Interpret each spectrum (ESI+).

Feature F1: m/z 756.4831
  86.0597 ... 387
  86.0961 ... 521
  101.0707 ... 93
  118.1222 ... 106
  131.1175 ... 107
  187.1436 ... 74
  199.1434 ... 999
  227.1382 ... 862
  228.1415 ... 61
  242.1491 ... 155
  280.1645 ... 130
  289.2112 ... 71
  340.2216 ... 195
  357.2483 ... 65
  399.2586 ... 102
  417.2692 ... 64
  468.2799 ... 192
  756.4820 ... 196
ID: Likely formula C36H65N7O10 ([M+H]+, ion C36H66N7O10+). It comes off at 8.0 min.
Annotated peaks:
- 756.4820 precursor
- 417.2692 C19H37N4O6+
- 357.2483 C17H33N4O4+
- 340.2216 C17H30N3O4+
- 289.2112 C14H29N2O4+
- 280.1645 C14H22N3O3+
- 242.1491 C11H20N3O3+
- 227.1382 C11H19N2O3+
- 199.1434 C10H19N2O2+
- 187.1436 C9H19N2O2+
- 131.1175 C6H15N2O+
- 118.1222 C6H16NO+
- 101.0707 C4H9N2O+
- 86.0961 C5H12N+
- 86.0597 C4H8NO+

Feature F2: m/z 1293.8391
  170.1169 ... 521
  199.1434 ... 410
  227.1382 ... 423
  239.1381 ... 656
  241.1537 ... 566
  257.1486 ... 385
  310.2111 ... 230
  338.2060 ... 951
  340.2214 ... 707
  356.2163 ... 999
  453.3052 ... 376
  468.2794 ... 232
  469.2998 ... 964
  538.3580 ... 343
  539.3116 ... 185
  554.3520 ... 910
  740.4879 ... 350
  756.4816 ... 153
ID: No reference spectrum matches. Formula: undetermined. Small ions: 170.1169 C9H16NO2+. It comes off at 8.0 min.

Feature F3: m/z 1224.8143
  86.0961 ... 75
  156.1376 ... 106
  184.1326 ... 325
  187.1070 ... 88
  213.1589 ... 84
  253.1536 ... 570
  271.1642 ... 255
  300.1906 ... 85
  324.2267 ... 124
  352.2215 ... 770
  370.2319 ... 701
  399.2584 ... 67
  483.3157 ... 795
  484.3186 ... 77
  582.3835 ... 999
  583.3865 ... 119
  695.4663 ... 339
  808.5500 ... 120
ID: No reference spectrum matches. Formula: undetermined. Small ions: 156.1376 C9H18NO+, 86.0961 C5H12N+. It comes off at 8.0 min.

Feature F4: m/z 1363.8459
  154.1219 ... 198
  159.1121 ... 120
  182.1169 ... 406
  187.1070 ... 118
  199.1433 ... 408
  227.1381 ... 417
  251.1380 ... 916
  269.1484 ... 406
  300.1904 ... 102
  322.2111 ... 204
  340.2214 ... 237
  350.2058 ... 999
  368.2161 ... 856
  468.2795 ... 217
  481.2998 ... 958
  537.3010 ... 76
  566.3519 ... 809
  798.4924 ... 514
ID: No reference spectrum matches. Formula: undetermined. Small ions: 159.1121 C7H15N2O2+, 154.1219 C9H16NO+. It comes off at 8.0 min.

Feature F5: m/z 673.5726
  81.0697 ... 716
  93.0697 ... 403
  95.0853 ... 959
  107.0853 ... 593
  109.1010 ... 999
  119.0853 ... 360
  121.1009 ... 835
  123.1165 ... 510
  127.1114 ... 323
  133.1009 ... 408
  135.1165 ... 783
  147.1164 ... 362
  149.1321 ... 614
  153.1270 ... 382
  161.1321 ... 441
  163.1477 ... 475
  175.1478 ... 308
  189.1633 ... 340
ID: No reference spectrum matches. Ranked ion formulas (unconfirmed): C43H77O5+, score 0.46. Small ions: 163.1477 C12H19+, 161.1321 C12H17+, 153.1270 C10H17O+, 149.1321 C11H17+, 147.1164 C11H15+, 135.1165 C10H15+, 133.1009 C10H13+, 127.1114 C8H15O+, 119.0853 C9H11+, 109.1010 C8H13+, 107.0853 C8H11+, 95.0853 C7H11+, 93.0697 C7H9+, 81.0697 C6H9+. It comes off at 8.0 min.

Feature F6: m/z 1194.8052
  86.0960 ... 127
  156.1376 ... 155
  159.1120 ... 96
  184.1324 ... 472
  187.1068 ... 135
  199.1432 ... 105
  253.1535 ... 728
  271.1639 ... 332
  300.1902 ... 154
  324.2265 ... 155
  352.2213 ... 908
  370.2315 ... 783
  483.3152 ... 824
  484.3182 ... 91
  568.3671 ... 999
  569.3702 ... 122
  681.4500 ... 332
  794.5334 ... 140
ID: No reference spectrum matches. Formula: undetermined. Small ions: 159.1120 C7H15N2O2+, 156.1376 C9H18NO+, 86.0960 C5H12N+. It comes off at 8.0 min.

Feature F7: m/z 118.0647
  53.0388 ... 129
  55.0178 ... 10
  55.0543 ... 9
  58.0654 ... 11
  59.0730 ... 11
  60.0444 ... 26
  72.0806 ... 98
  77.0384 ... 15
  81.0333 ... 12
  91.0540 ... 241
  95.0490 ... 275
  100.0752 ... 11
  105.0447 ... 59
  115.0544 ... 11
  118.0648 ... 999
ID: Composition C8H8N+; not identified further. It comes off at 8.0 min.

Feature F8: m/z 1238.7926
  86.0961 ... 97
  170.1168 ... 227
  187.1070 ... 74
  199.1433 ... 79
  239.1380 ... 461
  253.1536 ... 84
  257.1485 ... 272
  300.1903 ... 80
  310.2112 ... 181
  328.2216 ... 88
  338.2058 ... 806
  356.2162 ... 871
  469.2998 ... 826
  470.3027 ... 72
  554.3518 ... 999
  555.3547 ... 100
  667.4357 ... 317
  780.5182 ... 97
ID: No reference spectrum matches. Formula: undetermined. Small ions: 170.1168 C9H16NO2+, 86.0961 C5H12N+. It comes off at 8.0 min.

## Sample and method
Species: Alternaria
Acquired on: Q Exactive
Time: 3 weeks
Method: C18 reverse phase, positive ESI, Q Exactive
Material: fungal culture extract
Extract: ethyl acetate
Study: Chemical and Genetic Fungal Diversity
